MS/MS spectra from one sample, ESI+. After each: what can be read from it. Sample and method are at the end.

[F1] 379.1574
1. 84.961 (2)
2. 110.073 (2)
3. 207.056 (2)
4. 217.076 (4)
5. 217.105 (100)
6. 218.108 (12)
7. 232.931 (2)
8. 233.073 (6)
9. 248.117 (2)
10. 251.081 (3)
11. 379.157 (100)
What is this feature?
Likely formula C14H28O10 ([M+Na]+, ion C14H28NaO10+). Retention 36 s.
Ranked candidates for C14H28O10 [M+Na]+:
- OCCOCCOCCOCCOC1OC(CO)C(O)C(O)C1O, p=48%
- other, p=52%

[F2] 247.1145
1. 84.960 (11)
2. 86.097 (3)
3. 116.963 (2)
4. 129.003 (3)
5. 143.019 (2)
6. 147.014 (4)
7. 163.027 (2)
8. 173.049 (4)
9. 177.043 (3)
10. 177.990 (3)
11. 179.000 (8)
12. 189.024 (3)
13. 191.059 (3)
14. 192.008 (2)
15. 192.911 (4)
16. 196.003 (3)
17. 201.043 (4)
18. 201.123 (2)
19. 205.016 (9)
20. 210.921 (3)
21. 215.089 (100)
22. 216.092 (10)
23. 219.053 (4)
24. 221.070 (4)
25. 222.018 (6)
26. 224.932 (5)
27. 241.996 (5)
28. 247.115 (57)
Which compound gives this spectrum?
Ion formula probably C9H20NaO6+. Another ion of the same compound would help confirm this. Retention 37 s.

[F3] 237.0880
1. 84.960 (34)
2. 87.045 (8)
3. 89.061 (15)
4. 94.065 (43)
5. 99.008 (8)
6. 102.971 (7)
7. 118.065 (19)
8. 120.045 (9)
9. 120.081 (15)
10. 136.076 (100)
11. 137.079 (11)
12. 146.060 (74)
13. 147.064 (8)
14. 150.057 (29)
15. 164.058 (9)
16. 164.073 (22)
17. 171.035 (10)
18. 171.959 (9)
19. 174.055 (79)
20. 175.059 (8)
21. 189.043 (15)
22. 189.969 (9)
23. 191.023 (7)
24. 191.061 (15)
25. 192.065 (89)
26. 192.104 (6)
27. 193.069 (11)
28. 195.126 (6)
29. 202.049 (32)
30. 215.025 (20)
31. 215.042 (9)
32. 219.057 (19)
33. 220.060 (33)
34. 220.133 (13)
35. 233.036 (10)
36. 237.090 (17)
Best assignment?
Likely calcium adduct ion: CaC7H19NO5+. Retention 37 s.

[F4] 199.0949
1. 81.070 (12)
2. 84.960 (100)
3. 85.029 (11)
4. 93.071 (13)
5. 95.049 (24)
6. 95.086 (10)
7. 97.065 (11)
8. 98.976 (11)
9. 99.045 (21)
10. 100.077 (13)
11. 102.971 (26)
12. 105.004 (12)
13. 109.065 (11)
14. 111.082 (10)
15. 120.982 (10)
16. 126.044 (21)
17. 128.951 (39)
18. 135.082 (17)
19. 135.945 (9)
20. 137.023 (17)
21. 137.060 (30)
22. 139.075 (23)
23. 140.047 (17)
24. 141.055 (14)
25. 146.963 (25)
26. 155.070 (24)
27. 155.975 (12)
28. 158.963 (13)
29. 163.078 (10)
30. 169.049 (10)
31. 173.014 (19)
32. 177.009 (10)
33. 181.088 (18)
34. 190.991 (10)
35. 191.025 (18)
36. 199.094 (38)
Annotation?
Ion formula probably C8H16NaO4+. Another ion of the same compound would help confirm this. Much of the strong signal is not assigned to this ion. Retention 38 s.

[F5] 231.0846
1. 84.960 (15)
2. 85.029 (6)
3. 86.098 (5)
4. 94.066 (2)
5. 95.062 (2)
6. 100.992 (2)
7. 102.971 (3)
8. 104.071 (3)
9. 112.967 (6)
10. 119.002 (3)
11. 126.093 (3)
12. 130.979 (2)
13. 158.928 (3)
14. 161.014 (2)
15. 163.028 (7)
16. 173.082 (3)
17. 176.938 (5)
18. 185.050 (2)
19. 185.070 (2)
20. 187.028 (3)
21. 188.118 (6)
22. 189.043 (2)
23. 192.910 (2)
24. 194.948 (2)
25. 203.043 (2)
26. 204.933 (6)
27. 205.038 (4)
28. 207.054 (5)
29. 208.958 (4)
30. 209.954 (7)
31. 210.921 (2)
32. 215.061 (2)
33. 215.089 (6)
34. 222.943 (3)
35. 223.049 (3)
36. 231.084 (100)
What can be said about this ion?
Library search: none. No confident formula. Fragments with one fitting formula: 94.066 C6H8N+. Retention 38 s.

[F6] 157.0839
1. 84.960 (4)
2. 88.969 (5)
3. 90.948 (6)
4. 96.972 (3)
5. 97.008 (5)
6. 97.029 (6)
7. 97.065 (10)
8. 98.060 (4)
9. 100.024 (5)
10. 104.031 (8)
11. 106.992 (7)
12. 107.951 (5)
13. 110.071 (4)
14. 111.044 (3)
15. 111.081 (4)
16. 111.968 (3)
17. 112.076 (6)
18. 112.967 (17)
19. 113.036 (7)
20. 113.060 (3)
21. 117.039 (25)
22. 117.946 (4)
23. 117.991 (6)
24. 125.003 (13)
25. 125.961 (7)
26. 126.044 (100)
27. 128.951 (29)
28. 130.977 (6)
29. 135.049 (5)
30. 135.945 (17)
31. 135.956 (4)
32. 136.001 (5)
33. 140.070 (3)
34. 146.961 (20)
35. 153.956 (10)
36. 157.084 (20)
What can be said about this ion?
Ion formula probably C6H14NaO3+. This spectrum alone may not be enough to confirm it. Much of the strong signal is not assigned to this ion. Retention 38 s.

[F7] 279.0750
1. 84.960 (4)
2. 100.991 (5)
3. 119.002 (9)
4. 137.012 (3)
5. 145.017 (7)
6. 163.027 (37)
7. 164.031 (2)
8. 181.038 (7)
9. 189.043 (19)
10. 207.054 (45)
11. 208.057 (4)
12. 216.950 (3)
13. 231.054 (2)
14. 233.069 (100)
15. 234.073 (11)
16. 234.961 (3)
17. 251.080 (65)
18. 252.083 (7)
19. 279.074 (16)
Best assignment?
Likely metal adduct ion. Retention 38 s.

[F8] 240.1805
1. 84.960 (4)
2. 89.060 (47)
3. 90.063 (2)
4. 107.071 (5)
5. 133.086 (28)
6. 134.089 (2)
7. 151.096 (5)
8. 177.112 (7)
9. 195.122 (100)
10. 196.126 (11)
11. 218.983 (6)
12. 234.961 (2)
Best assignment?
[M+NH4]+ of C10H22O5, probably 3,6,9,12-Tetraoxatetradecan-1-ol, CCOCCOCCOCCOCCO. Retention 38 s.
Ranked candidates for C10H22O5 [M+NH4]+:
- 3,6,9,12-Tetraoxatetradecan-1-ol, CCOCCOCCOCCOCCO, p=73%
- other, p=27%

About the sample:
Source given for the study: environmental samples
Mass spectrometer: Q Exactive
Setting: roommates apartment
Extract: 50% ethanol swab
Material: surface swab
Study: MS Human Habitat Group 4
